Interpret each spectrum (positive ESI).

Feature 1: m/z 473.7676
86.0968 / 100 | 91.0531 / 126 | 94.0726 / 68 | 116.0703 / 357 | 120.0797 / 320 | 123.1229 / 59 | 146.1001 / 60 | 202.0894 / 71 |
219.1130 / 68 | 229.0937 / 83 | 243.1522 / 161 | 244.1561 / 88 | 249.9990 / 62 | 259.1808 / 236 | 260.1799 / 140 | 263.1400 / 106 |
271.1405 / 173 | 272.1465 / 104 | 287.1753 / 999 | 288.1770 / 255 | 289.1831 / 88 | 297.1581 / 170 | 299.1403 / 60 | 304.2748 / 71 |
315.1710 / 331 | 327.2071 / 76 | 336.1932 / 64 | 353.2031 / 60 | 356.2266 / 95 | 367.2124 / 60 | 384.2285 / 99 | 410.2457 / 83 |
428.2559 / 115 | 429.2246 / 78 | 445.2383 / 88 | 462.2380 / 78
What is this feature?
Small ions: 116.0703 C5H10NO2+, 86.0968 C5H12N+. It comes off at 5.9 min.

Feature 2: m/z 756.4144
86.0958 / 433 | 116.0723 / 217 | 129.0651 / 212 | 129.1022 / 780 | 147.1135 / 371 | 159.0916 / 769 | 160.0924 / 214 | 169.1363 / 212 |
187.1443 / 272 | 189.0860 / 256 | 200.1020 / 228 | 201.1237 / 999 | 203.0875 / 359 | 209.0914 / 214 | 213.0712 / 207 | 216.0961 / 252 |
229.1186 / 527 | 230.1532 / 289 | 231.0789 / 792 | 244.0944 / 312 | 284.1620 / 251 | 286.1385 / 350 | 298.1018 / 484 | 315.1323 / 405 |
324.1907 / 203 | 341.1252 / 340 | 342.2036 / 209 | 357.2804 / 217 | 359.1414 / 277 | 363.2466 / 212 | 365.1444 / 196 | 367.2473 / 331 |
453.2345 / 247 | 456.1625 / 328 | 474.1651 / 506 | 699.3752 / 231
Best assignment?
Small ions: 159.0916 C10H11N2+, 129.1022 C6H13N2O+, 129.0651 C5H9N2O2+, 86.0958 C5H12N+. Possible markers: 159.0916 (tryptophan immonium), 86.0958 (leucine or isoleucine immonium). It comes off at 6.0 min.

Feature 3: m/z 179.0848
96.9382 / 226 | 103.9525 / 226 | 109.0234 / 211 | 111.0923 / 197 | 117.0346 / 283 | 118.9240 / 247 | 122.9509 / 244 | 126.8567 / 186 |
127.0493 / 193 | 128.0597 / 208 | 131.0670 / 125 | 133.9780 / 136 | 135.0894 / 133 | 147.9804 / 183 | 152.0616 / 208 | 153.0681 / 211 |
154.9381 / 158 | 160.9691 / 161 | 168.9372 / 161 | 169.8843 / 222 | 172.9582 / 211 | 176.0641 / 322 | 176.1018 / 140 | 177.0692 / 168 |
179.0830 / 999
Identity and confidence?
Best ion formula, uncertain: C14H11+. This scan alone may not settle the call. It comes off at 4.6 min.

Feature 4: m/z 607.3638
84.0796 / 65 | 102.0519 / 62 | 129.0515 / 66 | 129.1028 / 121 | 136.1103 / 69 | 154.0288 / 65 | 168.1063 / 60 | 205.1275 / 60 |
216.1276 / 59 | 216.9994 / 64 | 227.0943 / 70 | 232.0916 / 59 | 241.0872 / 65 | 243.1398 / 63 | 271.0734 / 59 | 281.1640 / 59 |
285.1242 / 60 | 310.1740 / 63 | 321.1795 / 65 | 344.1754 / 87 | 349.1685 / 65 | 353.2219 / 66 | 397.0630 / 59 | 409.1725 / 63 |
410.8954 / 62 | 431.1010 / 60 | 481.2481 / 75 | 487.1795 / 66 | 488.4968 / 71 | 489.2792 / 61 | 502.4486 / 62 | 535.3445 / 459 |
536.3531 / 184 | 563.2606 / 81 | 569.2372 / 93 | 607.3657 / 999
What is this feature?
Small ions: 129.1028 C6H13N2O+. It comes off at 5.1 min.

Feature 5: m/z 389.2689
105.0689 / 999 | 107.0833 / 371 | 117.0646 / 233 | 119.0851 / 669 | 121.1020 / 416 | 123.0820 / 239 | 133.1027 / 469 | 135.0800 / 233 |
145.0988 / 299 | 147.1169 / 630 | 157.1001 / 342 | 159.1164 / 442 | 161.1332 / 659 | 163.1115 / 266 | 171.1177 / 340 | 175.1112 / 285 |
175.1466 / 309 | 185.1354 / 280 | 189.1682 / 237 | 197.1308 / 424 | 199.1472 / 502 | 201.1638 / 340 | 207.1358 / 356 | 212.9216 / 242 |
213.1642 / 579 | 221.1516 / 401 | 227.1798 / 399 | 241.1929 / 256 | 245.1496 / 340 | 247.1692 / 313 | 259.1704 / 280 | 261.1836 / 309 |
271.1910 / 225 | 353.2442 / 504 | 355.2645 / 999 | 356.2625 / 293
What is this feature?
The ion is C24H37O4+. It comes off at 5.2 min.

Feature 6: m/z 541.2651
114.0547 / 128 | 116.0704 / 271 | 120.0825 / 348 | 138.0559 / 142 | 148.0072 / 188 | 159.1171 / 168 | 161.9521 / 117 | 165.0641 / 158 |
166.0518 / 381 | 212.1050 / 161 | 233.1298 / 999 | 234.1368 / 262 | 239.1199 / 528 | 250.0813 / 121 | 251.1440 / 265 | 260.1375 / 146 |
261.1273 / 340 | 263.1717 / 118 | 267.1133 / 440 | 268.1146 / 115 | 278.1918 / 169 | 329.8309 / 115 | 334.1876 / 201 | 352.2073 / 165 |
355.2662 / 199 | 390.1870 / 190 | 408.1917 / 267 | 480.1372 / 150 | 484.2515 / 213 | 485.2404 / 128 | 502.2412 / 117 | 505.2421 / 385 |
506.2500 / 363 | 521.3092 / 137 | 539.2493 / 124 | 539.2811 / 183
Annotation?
Mass differences fit 2 H2O to 505.2421. Small ions: 159.1171 C12H15+, 116.0704 C5H10NO2+, 114.0547 C5H8NO2+. It comes off at 4.5 min.

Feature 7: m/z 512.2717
86.0975 / 138 | 105.0713 / 121 | 109.1023 / 94 | 112.1106 / 603 | 116.0739 / 219 | 131.0707 / 170 [C6H11O3+] | 138.0528 / 124 [C5H9NNaO2+] | 146.0970 / 296 [C10H12N+] |
159.1181 / 98 | 167.0768 / 97 | 188.0698 / 125 [C11H10NO2+] | 220.1440 / 266 [C12H18N3O+] | 229.1549 / 223 [C11H21N2O3+] | 259.1804 / 999 [C16H23N2O+] | 283.1410 / 151 [C15H20N2NaO2+] | 287.1728 / 670 [C15H24N2NaO2+] |
302.1363 / 251 [C15H21NNaO4+] | 337.3242 / 112 | 342.2087 / 103 [C24H26N2+•] | 359.2552 / 98 | 369.2120 / 246 | 370.2115 / 107 | 413.2671 / 988 | 414.2704 / 337 |
415.2213 / 740 | 415.2687 / 108 | 416.2188 / 112 | 428.2028 / 107 [C22H31NNaO6+ (loss of C4H8N2)] | 429.2289 / 120 | 431.2836 / 99 | 447.2434 / 245 | 465.2531 / 235 |
466.2565 / 125 | 494.2828 / 98 | 510.2252 / 116 | 512.2719 / 999 [C26H39N3NaO6+ (precursor)]
Which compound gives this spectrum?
Best ion formula, uncertain: C26H39N3NaO6+. Another ion of the same compound would help confirm this. (p = 0.52). It comes off at 5.0 min.

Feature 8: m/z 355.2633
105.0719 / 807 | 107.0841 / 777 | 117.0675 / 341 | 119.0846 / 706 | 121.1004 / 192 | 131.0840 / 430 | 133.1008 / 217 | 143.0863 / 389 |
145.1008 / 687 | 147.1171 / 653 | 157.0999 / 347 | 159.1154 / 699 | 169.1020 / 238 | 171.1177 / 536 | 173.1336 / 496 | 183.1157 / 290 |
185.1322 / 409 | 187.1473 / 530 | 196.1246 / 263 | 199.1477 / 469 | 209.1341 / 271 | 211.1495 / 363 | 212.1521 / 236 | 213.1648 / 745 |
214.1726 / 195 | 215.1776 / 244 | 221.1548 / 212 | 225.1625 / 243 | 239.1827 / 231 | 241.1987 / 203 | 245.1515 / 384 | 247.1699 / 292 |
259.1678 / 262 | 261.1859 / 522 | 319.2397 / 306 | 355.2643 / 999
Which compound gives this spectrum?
The ion is C24H35O2+. It comes off at 5.3 min.

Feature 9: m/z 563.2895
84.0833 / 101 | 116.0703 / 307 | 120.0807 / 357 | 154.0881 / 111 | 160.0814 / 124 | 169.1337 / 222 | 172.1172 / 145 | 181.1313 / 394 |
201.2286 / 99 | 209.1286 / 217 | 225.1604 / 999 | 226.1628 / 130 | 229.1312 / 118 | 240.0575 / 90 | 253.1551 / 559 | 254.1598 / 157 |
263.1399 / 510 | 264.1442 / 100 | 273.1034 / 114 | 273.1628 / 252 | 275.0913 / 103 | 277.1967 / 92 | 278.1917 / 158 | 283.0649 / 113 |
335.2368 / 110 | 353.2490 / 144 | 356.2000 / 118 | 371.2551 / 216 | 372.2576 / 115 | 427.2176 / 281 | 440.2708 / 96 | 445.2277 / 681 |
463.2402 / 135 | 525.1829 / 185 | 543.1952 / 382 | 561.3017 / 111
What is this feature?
Small ions: 169.1337 C9H17N2O+, 120.0807 C8H10N+, 116.0703 C5H10NO2+. Possible markers: 120.0807 (phenylalanine immonium). It comes off at 4.6 min.

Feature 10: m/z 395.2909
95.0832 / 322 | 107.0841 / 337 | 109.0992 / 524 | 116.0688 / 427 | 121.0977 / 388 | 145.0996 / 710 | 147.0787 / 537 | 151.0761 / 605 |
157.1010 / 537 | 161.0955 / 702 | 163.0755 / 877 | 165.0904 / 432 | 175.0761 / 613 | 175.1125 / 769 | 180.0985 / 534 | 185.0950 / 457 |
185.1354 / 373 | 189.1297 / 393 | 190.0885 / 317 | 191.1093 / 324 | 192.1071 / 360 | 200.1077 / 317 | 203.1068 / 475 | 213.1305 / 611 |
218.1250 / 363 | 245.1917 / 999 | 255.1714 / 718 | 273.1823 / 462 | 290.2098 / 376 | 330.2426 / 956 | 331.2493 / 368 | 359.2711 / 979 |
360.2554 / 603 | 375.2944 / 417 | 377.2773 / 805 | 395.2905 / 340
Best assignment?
Best ion formula, uncertain: C22H39N2O4+. The call may need more than this one scan. It comes off at 4.8 min.

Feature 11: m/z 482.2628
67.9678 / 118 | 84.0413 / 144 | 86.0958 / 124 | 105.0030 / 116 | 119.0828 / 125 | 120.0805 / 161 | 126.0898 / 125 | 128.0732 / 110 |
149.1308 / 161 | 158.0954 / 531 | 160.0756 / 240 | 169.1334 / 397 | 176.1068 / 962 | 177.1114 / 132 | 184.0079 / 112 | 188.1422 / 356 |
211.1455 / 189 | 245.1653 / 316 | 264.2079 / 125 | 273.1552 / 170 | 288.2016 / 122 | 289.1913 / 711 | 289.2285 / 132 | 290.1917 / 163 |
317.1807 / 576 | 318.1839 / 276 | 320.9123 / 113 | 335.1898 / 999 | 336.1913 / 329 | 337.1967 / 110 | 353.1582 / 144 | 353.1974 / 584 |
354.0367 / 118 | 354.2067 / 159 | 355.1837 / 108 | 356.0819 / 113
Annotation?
Small ions: 169.1334 C9H17N2O+, 120.0805 C8H10N+, 86.0958 C5H12N+. Possible markers: 120.0805 (phenylalanine immonium). It comes off at 5.2 min.

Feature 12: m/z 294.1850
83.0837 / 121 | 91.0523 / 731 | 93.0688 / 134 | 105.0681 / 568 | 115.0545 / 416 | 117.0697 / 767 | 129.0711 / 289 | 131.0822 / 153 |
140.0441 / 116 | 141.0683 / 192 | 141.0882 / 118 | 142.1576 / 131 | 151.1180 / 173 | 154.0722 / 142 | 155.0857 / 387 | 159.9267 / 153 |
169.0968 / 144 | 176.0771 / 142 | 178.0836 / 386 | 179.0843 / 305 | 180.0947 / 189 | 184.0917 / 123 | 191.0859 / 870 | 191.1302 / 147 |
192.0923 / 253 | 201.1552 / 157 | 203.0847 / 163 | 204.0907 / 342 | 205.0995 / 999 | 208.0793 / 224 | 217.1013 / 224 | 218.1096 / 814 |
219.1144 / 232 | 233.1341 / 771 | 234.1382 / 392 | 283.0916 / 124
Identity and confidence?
The ion is C20H24NO+. This scan alone may not settle the call. It comes off at 4.7 min.

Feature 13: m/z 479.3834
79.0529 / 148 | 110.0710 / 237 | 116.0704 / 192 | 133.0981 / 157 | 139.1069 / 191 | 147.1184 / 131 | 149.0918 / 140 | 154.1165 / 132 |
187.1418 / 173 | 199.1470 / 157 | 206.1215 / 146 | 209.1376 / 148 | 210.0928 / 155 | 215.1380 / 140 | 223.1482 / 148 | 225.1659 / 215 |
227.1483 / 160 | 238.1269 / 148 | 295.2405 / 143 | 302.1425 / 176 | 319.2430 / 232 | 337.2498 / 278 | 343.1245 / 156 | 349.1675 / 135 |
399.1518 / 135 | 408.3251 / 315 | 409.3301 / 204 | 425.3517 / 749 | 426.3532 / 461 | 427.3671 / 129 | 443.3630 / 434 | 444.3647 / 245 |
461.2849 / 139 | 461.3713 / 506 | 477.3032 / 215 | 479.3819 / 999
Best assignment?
[M+H]+ of C28H50N2O4; a weak lead is Putrescine-CA, CC(CCC(=O)NCCCCN)C1CCC2C3C(O)CC4CC(O)CCC4(C)C3CC(O)C12C or something close to it. It comes off at 4.4 min.

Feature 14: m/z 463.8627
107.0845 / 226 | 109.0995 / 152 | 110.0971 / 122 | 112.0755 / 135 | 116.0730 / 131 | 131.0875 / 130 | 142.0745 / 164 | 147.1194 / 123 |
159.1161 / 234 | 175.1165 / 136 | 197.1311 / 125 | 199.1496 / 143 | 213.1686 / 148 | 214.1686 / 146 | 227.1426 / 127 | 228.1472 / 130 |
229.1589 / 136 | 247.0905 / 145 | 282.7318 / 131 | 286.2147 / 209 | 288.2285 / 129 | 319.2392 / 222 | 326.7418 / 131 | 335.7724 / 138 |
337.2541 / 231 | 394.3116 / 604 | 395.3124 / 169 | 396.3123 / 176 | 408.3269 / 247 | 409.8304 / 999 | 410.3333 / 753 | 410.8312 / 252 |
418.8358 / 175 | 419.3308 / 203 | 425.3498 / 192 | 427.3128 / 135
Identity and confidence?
Mass differences fit 3 H2O to 409.8304. Small ions: 159.1161 C12H15+, 112.0755 C6H10NO+, 110.0971 C7H12N+. It comes off at 5.5 min.

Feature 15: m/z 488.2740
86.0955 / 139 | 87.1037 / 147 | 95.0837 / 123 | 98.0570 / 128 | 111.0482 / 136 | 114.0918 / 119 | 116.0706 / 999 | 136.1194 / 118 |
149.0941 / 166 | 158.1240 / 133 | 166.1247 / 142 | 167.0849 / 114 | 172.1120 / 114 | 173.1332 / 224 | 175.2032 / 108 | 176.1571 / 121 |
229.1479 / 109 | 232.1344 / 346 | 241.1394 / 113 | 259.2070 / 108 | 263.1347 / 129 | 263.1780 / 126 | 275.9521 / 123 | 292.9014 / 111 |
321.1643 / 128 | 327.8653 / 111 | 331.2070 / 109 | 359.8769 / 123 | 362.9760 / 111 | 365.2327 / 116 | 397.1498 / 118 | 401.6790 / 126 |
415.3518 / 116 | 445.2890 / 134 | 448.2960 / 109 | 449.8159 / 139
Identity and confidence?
Small ions: 172.1120 C12H14N+, 116.0706 C5H10NO2+, 114.0918 C6H12NO+. It comes off at 5.6 min.

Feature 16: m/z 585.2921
85.9807 / 72 | 116.0710 / 308 [C5H10NO2+] | 117.0737 / 89 | 120.0799 / 623 [C8H10N+] | 121.0826 / 79 | 138.0894 / 83 | 140.0700 / 90 [C7H10NO2+] | 154.0920 / 110 |
166.0851 / 127 | 182.0814 / 262 [C9H12NO3+] | 184.1067 / 114 | 199.1050 / 106 | 209.0927 / 99 [C10H13N2O3+] | 210.0745 / 87 | 223.1573 / 76 | 227.0990 / 102 [C5H15N4O6+] |
251.1373 / 197 | 263.1394 / 194 [C14H19N2O3+] | 264.1402 / 147 | 278.1897 / 232 [C20H24N+] | 295.1648 / 999 [C15H23N2O4+] | 296.1646 / 142 [C19H22NO2+] | 299.1696 / 78 | 323.1626 / 282 |
329.1489 / 84 [C18H21N2O4+] | 367.2330 / 76 | 411.2531 / 94 | 426.1448 / 72 | 444.1946 / 114 [C28H28O5+•] | 470.2223 / 78 | 474.9671 / 80 | 489.2269 / 79 |
493.2420 / 83 | 525.1894 / 72 | 541.1530 / 86 | 541.2338 / 69
What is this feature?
C30H41N4O8+; most likely C30H40N4O8 as [M+H]+. No structure assigned. This scan alone may not settle the call. (p = 0.71). It comes off at 4.6 min.

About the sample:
Species: Mus musculus
MS platform: maXis
This injection: treatment stage: Treatment; treatment: HMO in drinking water; material: feces; time: day of treatment: d2; method: C18 reverse phase, positive ESI LC-MS/MS
Repository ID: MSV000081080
